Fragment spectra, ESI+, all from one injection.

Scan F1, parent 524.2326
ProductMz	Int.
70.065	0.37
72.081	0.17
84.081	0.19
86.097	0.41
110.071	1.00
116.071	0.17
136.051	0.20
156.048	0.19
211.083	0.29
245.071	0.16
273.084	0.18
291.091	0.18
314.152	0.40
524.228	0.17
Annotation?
Low-mass fragments fit 116.071 C5H10NO2+, 86.097 C5H12N+, 84.081 C5H10N+, 72.081 C4H10N+, 70.065 C4H8N+. Often a marker: 86.097 (leucine or isoleucine immonium), 84.081 (lysine or pipecolate immonium), 70.065 (proline immonium); isomers are possible. No formula scored well. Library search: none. It comes off at 91 s.

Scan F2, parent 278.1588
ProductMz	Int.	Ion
70.065	0.22	C4H8N+
72.081	0.15	C4H10N+
84.081	0.23	C5H10N+
86.097	0.28	C5H12N+
120.081	0.17	C8H10N+
132.081	0.46	C9H10N+
146.045	0.13	C5H8NO4+
146.060	0.51	C9H8NO+
188.071	1.00
189.074	0.12
200.128	0.16	C10H18NO3+
231.113	0.21
242.138	0.41	C12H20NO4+
260.149	0.36	C12H22NO5+
What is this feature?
Best ion formula, uncertain: C12H24NO6+. It comes off at 71 s.

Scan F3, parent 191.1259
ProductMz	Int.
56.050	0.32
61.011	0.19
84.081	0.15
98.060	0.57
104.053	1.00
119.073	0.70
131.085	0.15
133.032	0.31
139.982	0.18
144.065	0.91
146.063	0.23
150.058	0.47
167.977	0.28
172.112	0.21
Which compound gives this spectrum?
Low-mass fragments fit 84.081 C5H10N+, 56.050 C3H6N+. Often a marker: 84.081 (lysine or pipecolate immonium); isomers are possible. No formula scored well. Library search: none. It comes off at 64 s.

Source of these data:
Source: Mus musculus
Acquired on: Q Exactive
Preparation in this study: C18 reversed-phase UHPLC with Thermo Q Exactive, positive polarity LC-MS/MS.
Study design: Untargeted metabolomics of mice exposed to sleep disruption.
Treatment: sleep disruption (group not specified)
Method: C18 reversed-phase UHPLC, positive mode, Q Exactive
Strain: C57BL/6N
Study: ONR MouseStudy
Keywords: Sleep disruption
Accession: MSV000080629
